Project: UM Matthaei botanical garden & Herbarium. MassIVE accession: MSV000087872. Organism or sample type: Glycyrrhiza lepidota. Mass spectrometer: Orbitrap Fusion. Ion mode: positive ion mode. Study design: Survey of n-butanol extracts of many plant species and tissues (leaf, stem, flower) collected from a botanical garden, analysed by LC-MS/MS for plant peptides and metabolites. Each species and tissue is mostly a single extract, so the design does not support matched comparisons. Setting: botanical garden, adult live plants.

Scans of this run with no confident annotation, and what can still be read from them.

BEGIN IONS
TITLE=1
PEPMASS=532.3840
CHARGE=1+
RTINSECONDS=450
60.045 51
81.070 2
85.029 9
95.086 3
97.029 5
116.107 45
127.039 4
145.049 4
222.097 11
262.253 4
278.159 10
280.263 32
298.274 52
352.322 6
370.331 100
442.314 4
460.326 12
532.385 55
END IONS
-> Tentative composition C28H54NO8+. (p = 0.81).
Assigned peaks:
  60.045 C2H6NO+
  85.029 C4H5O2+
  97.029 C5H5O2+
  116.107 C6H14NO+
  145.049 C6H9O4+
  222.097 C8H16NO6+
  262.253 C18H32N+
  278.159 C12H24NO6+
  280.263 C18H34NO+
  298.274 C18H36NO2+
  352.322 C22H42NO2+
  370.331 C22H44NO3+
  442.314 C24H44NO6+ loss of C4H10O2
  460.326 C24H46NO7+ loss of C4H8O
  532.385 precursor

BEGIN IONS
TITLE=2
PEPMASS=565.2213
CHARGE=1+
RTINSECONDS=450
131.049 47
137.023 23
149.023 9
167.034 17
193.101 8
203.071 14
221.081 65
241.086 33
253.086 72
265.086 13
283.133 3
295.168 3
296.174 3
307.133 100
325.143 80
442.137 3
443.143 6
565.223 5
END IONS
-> Ranked ion formulas (unconfirmed): C35H33O7+ (93% of fragment height). If right, neutral C35H32O7, [M+H]+. Assuming C35H33O7+: assigned ions: 325.143 C20H21O4+, 307.133 C20H19O3+, 265.086 C17H13O3+, 253.086 C16H13O3+, 241.086 C15H13O3+, 221.081 C12H13O4+, 203.071 C12H11O3+, 193.101 C15H13+, 167.034 C8H7O4+, 149.023 C8H5O3+, 137.023 C7H5O3+, 131.049 C9H7O+. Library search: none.

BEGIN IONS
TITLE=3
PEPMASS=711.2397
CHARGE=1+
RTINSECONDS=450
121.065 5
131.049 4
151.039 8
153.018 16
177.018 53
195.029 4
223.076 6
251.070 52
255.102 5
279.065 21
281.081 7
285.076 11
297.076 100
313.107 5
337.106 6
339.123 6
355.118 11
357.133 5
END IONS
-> Ranked ion formulas (unconfirmed): C38H40NaO12+ (100% of fragment height). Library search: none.

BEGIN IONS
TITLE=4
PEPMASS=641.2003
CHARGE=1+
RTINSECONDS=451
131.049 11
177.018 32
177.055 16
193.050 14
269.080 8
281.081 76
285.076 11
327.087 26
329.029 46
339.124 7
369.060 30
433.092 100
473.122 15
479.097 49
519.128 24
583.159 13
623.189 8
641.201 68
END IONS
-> Ranked ion formulas (unconfirmed): C36H33O11+ (100% of fragment height); C34H34NaO11+ (100% of fragment height). If right, neutral C36H32O11, [M+H]+. Assuming C36H33O11+: main product ions: 623.189 C36H31O10+, 583.159 C33H27O10+, 519.128 C28H23O10+, 479.097 C25H19O10+, 473.122 C27H21O8+, 433.092 C24H17O8+, 369.060 C19H13O8+, 339.124 C20H19O5+, 329.029 C16H9O8+, 327.087 C18H15O6+, 285.076 C16H13O5+, 281.081 C17H13O4+, 269.080 C16H13O4+, 193.050 C10H9O4+, 177.055 C10H9O3+, 177.018 C9H5O4+, 131.049 C9H7O+. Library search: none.

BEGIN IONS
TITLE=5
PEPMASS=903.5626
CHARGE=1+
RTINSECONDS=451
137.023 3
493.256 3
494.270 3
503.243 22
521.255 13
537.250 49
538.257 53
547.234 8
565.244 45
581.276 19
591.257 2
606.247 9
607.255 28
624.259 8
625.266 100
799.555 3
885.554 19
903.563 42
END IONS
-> [M+H]+ of C55H74N4O7; a weak lead is C=Cc1c(C)c2cc3nc(c4c5nc(cc6[nH]c(cc1[nH]2)c(C)c6CC)C(C)=C5C(=O)OC4(O)C(=O)OC)C(CCC(=O)OCC=C(C)CCCC(C)CCCC(C)CCCC(C)C)C3C or something close to it. (p = 0.63).
Candidates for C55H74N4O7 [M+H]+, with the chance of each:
  C=Cc1c(C)c2cc3nc(c4c5nc(cc6[nH]c(cc1[nH]2)c(C)c6CC)C(C)=C5C(=O)OC4(O)C(=O)OC)C(CCC(=O)OCC=C(C)CCCC(C)CCCC(C)CCCC(C)C)C3C 0.63
  something else 0.37
Assigned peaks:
  537.250 C32H33N4O4+
  547.234 C33H31N4O4+
  565.244 C33H33N4O5+
  581.276 C34H37N4O5+
  606.247 C37H36NO7+
  607.255 C35H35N4O6+
  625.266 C35H37N4O7+
  885.554 C55H73N4O6+ loss of H2O
  903.563 precursor

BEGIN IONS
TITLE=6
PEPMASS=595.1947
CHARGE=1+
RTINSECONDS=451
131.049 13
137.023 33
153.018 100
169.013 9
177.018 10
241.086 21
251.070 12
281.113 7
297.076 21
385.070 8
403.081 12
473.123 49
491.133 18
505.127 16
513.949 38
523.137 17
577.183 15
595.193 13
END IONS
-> Tentative composition C35H31O9+. (p = 0.76).
Assigned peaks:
  131.049 C9H7O+
  137.023 C7H5O3+
  153.018 C7H5O4+
  169.013 C7H5O5+
  177.018 C9H5O4+
  241.086 C15H13O3+
  251.070 C16H11O3+
  297.076 C17H13O5+
  385.070 C23H13O6+
  403.081 C23H15O7+
  473.123 C27H21O8+
  491.133 C27H23O9+
  505.127 C31H21O7+ loss of C4H10O2
  523.137 C31H23O8+ loss of C4H8O
  577.183 C35H29O8+ loss of H2O
  595.193 precursor

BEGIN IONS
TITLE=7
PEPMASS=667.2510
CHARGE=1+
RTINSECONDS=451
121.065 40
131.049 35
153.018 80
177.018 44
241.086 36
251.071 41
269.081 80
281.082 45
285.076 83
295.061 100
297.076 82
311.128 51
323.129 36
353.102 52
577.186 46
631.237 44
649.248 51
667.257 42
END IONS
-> Tentative composition C39H39O10+. (p = 0.63).
Assigned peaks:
  121.065 C8H9O+
  131.049 C9H7O+
  153.018 C7H5O4+
  177.018 C9H5O4+
  241.086 C15H13O3+
  251.071 C16H11O3+
  269.081 C16H13O4+
  281.082 C17H13O4+
  285.076 C16H13O5+
  295.061 C17H11O5+
  297.076 C17H13O5+
  311.128 C19H19O4+
  323.129 C20H19O4+
  353.102 C20H17O6+
  577.186 C35H29O8+ loss of C4H10O2
  631.237 C39H35O8+ loss of 2 H2O
  649.248 C39H37O9+ loss of H2O
  667.257 precursor

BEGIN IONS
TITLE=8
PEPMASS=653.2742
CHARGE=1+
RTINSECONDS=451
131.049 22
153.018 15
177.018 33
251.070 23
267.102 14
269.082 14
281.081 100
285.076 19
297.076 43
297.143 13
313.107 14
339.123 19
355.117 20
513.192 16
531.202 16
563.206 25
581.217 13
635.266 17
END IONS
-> Tentative composition C39H41O9+. (p = 0.77).
Assigned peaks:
  131.049 C9H7O+
  153.018 C7H5O4+
  177.018 C9H5O4+
  251.070 C16H11O3+
  267.102 C17H15O3+
  269.082 C16H13O4+
  281.081 C17H13O4+
  285.076 C16H13O5+
  297.076 C17H13O5+
  313.107 C18H17O5+
  339.123 C20H19O5+
  355.117 C20H19O6+
  513.192 C31H29O7+
  531.202 C31H31O8+
  563.206 C35H31O7+ loss of C4H10O2
  581.217 C35H33O8+ loss of C4H8O
  635.266 C39H39O8+ loss of H2O

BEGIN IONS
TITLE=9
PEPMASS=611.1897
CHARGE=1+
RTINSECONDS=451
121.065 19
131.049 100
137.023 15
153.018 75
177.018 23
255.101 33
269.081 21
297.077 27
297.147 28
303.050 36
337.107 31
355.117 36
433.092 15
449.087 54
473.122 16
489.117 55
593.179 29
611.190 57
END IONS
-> Precursor loses H2O to 593.179. Ranked ion formulas (unconfirmed): C35H31O10+ (100% of fragment height). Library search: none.

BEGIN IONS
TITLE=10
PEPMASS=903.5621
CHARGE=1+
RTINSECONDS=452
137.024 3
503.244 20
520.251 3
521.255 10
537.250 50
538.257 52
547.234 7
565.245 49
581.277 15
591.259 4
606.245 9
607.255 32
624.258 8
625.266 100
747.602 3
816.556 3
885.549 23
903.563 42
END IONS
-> [M+H]+ of C55H74N4O7; a weak lead is C=Cc1c(C)c2cc3nc(c4c5nc(cc6[nH]c(cc1[nH]2)c(C)c6CC)C(C)=C5C(=O)OC4(O)C(=O)OC)C(CCC(=O)OCC=C(C)CCCC(C)CCCC(C)CCCC(C)C)C3C or something close to it. (p = 0.63).
Candidates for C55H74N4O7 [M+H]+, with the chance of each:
  C=Cc1c(C)c2cc3nc(c4c5nc(cc6[nH]c(cc1[nH]2)c(C)c6CC)C(C)=C5C(=O)OC4(O)C(=O)OC)C(CCC(=O)OCC=C(C)CCCC(C)CCCC(C)CCCC(C)C)C3C 0.63
  something else 0.37
Assigned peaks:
  537.250 C32H33N4O4+
  547.234 C33H31N4O4+
  565.245 C33H33N4O5+
  581.277 C34H37N4O5+
  591.259 C35H35N4O5+
  606.245 C37H36NO7+
  607.255 C35H35N4O6+
  625.266 C35H37N4O7+
  885.549 C55H73N4O6+ loss of H2O
  903.563 precursor

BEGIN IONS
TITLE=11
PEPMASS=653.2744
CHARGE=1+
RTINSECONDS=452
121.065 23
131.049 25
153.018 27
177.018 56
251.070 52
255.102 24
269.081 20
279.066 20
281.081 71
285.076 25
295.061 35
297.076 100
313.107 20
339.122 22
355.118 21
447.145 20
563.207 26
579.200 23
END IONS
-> Tentative composition C39H41O9+. (p = 0.77).
Assigned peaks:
  121.065 C8H9O+
  131.049 C9H7O+
  153.018 C7H5O4+
  177.018 C9H5O4+
  251.070 C16H11O3+
  255.102 C16H15O3+
  269.081 C16H13O4+
  279.066 C17H11O4+
  281.081 C17H13O4+
  285.076 C16H13O5+
  295.061 C17H11O5+
  297.076 C17H13O5+
  313.107 C18H17O5+
  339.122 C20H19O5+
  355.118 C20H19O6+
  447.145 C26H23O7+
  563.207 C35H31O7+ loss of C4H10O2
  579.200 C35H31O8+ loss of C4H10O

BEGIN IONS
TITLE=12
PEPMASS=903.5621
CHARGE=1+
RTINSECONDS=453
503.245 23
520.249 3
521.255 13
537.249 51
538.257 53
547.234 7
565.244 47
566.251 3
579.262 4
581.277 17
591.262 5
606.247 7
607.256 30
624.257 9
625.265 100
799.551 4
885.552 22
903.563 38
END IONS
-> [M+H]+ of C55H74N4O7; a weak lead is C=Cc1c(C)c2cc3nc(c4c5nc(cc6[nH]c(cc1[nH]2)c(C)c6CC)C(C)=C5C(=O)OC4(O)C(=O)OC)C(CCC(=O)OCC=C(C)CCCC(C)CCCC(C)CCCC(C)C)C3C or something close to it. (p = 0.63).
Candidates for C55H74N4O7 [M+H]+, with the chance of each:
  C=Cc1c(C)c2cc3nc(c4c5nc(cc6[nH]c(cc1[nH]2)c(C)c6CC)C(C)=C5C(=O)OC4(O)C(=O)OC)C(CCC(=O)OCC=C(C)CCCC(C)CCCC(C)CCCC(C)C)C3C 0.63
  something else 0.37
Assigned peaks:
  537.249 C32H33N4O4+
  547.234 C33H31N4O4+
  565.244 C33H33N4O5+
  581.277 C34H37N4O5+
  591.262 C35H35N4O5+
  606.247 C37H36NO7+
  607.256 C35H35N4O6+
  625.265 C35H37N4O7+
  885.552 C55H73N4O6+ loss of H2O
  903.563 precursor

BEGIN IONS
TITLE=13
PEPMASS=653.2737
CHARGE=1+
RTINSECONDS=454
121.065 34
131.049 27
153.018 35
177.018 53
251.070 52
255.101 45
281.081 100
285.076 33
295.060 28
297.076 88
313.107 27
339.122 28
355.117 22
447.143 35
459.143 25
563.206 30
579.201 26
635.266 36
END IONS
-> Tentative composition C39H41O9+. (p = 0.77).
Assigned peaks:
  121.065 C8H9O+
  131.049 C9H7O+
  153.018 C7H5O4+
  177.018 C9H5O4+
  251.070 C16H11O3+
  255.101 C16H15O3+
  281.081 C17H13O4+
  285.076 C16H13O5+
  295.060 C17H11O5+
  297.076 C17H13O5+
  313.107 C18H17O5+
  339.122 C20H19O5+
  355.117 C20H19O6+
  447.143 C26H23O7+
  459.143 C27H23O7+
  563.206 C35H31O7+ loss of C4H10O2
  579.201 C35H31O8+ loss of C4H10O
  635.266 C39H39O8+ loss of H2O

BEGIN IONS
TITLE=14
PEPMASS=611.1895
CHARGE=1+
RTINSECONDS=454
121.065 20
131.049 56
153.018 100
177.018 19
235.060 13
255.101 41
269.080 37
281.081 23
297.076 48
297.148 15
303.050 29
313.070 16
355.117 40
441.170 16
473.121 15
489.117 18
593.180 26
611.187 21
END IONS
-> Precursor loses H2O to 593.180. Ranked ion formulas (unconfirmed): C35H31O10+ (100% of fragment height); C28H36O13P+ (100% of fragment height); C33H32NaO10+ (100% of fragment height). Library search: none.

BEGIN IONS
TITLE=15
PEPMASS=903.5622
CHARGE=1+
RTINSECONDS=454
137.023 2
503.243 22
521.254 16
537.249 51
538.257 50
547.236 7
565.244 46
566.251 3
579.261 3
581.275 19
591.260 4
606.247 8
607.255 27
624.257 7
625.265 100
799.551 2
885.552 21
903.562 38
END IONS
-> [M+H]+ of C55H74N4O7; a weak lead is C=Cc1c(C)c2cc3nc(c4c5nc(cc6[nH]c(cc1[nH]2)c(C)c6CC)C(C)=C5C(=O)OC4(O)C(=O)OC)C(CCC(=O)OCC=C(C)CCCC(C)CCCC(C)CCCC(C)C)C3C or something close to it. (p = 0.63).
Candidates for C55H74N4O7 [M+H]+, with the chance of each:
  C=Cc1c(C)c2cc3nc(c4c5nc(cc6[nH]c(cc1[nH]2)c(C)c6CC)C(C)=C5C(=O)OC4(O)C(=O)OC)C(CCC(=O)OCC=C(C)CCCC(C)CCCC(C)CCCC(C)C)C3C 0.63
  something else 0.37
Assigned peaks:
  537.249 C32H33N4O4+
  547.236 C33H31N4O4+
  565.244 C33H33N4O5+
  581.275 C34H37N4O5+
  606.247 C37H36NO7+
  607.255 C35H35N4O6+
  625.265 C35H37N4O7+
  885.552 C55H73N4O6+ loss of H2O
  903.562 precursor

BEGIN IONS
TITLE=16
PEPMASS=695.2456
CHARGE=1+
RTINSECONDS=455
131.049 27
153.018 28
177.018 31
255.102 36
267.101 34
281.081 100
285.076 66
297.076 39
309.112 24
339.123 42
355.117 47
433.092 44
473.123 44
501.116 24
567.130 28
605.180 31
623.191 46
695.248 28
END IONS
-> Ranked ion formulas (unconfirmed): C33H44O14P+ (100% of fragment height); C40H39O11+ (100% of fragment height). If right, neutral C33H43O14P, [M+H]+. Assuming C33H44O14P+: assigned ions: 623.191 C29H36O13P+, 605.180 C29H34O12P+, 567.130 C25H28O13P+, 501.116 C21H26O12P+, 473.123 C20H26O11P+, 433.092 C17H22O11P+, 339.123 C20H19O5+, 297.076 C17H13O5+, 285.076 C16H13O5+, 281.081 C17H13O4+, 267.101 C17H15O3+, 255.102 C16H15O3+, 177.018 C9H5O4+, 153.018 C7H5O4+, 131.049 C9H7O+. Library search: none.

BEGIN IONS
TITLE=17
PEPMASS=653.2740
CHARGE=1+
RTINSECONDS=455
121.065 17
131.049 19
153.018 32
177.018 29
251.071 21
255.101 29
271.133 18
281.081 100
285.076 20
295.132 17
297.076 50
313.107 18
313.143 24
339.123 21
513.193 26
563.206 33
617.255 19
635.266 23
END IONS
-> Tentative composition C39H41O9+. (p = 0.77).
Assigned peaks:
  121.065 C8H9O+
  131.049 C9H7O+
  153.018 C7H5O4+
  177.018 C9H5O4+
  251.071 C16H11O3+
  255.101 C16H15O3+
  271.133 C17H19O3+
  281.081 C17H13O4+
  285.076 C16H13O5+
  295.132 C19H19O3+
  297.076 C17H13O5+
  313.107 C18H17O5+
  313.143 C19H21O4+
  339.123 C20H19O5+
  513.193 C31H29O7+
  563.206 C35H31O7+ loss of C4H10O2
  617.255 C39H37O7+ loss of 2 H2O
  635.266 C39H39O8+ loss of H2O

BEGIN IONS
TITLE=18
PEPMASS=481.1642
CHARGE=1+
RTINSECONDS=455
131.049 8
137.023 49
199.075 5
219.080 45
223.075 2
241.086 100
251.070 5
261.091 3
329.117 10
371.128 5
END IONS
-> The ion at 241.086 would be the monomer if this is a proton-bound dimer. Ranked ion formulas (unconfirmed): C30H25O6+ (98% of fragment height). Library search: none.

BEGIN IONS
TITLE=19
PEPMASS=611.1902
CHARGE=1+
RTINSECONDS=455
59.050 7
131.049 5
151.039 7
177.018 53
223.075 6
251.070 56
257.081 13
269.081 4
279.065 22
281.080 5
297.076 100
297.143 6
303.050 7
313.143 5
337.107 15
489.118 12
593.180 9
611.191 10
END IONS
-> Ranked ion formulas (unconfirmed): C35H31O10+ (94% of fragment height). If right, neutral C35H30O10, [M+H]+. Assuming C35H31O10+: main product ions: 593.180 C35H29O9+, 489.118 C27H21O9+, 337.107 C20H17O5+, 313.143 C19H21O4+, 303.050 C15H11O7+, 297.076 C17H13O5+, 281.080 C17H13O4+, 279.065 C17H11O4+, 269.081 C16H13O4+, 257.081 C15H13O4+, 251.070 C16H11O3+, 223.075 C15H11O2+, 177.018 C9H5O4+, 151.039 C8H7O3+, 131.049 C9H7O+, 59.050 C3H7O+. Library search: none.

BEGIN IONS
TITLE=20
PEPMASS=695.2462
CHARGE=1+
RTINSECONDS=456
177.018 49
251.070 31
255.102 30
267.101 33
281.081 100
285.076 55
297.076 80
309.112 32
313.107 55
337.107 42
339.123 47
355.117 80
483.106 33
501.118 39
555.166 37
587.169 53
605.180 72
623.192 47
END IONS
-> Ranked ion formulas (unconfirmed): C38H40NaO11+ (100% of fragment height); C40H39O11+ (95% of fragment height). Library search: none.

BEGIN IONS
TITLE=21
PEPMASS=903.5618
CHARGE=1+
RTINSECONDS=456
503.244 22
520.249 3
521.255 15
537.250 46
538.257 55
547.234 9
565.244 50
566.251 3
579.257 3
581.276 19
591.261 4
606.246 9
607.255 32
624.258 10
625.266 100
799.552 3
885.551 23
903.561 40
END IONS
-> [M+H]+ of C55H74N4O7; a weak lead is C=Cc1c(C)c2cc3nc(c4c5nc(cc6[nH]c(cc1[nH]2)c(C)c6CC)C(C)=C5C(=O)OC4(O)C(=O)OC)C(CCC(=O)OCC=C(C)CCCC(C)CCCC(C)CCCC(C)C)C3C or something close to it. (p = 0.63).
Candidates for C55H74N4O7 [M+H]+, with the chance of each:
  C=Cc1c(C)c2cc3nc(c4c5nc(cc6[nH]c(cc1[nH]2)c(C)c6CC)C(C)=C5C(=O)OC4(O)C(=O)OC)C(CCC(=O)OCC=C(C)CCCC(C)CCCC(C)CCCC(C)C)C3C 0.63
  something else 0.37
Assigned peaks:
  537.250 C32H33N4O4+
  547.234 C33H31N4O4+
  565.244 C33H33N4O5+
  581.276 C34H37N4O5+
  591.261 C35H35N4O5+
  606.246 C37H36NO7+
  607.255 C35H35N4O6+
  625.266 C35H37N4O7+
  885.551 C55H73N4O6+ loss of H2O
  903.561 precursor

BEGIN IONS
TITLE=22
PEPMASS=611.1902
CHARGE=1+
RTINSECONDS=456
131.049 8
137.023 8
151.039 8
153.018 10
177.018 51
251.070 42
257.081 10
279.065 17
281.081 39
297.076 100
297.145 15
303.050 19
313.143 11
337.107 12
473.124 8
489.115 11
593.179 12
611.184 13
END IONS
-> Precursor loses H2O to 593.179. Ranked ion formulas (unconfirmed): C28H36O13P+ (100% of fragment height); C23H35N2O17+ (100% of fragment height). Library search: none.

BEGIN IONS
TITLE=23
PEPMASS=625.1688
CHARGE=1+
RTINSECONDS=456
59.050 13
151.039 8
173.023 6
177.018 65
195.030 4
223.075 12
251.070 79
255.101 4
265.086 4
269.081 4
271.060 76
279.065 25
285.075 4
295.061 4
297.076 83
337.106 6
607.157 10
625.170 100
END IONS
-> Precursor loses H2O to 607.157. Low-mass fragments fit 59.050 C3H7O+. Ranked ion formulas (unconfirmed): C35H29O11+ (100% of fragment height). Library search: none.

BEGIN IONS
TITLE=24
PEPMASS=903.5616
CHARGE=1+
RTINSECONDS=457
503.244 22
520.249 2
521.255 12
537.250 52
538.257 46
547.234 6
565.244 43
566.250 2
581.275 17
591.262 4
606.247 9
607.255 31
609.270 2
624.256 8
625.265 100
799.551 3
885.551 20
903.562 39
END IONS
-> [M+H]+ of C55H74N4O7; a weak lead is C=Cc1c(C)c2cc3nc(c4c5nc(cc6[nH]c(cc1[nH]2)c(C)c6CC)C(C)=C5C(=O)OC4(O)C(=O)OC)C(CCC(=O)OCC=C(C)CCCC(C)CCCC(C)CCCC(C)C)C3C or something close to it. (p = 0.63).
Candidates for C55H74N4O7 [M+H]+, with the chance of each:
  C=Cc1c(C)c2cc3nc(c4c5nc(cc6[nH]c(cc1[nH]2)c(C)c6CC)C(C)=C5C(=O)OC4(O)C(=O)OC)C(CCC(=O)OCC=C(C)CCCC(C)CCCC(C)CCCC(C)C)C3C 0.63
  something else 0.37
Assigned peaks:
  537.250 C32H33N4O4+
  547.234 C33H31N4O4+
  565.244 C33H33N4O5+
  581.275 C34H37N4O5+
  606.247 C37H36NO7+
  607.255 C35H35N4O6+
  625.265 C35H37N4O7+
  885.551 C55H73N4O6+ loss of H2O
  903.562 precursor

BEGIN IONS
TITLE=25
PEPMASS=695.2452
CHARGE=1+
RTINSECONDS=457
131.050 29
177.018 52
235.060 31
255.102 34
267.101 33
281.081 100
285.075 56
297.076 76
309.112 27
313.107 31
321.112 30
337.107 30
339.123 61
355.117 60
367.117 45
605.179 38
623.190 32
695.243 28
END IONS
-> No confident formula. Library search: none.
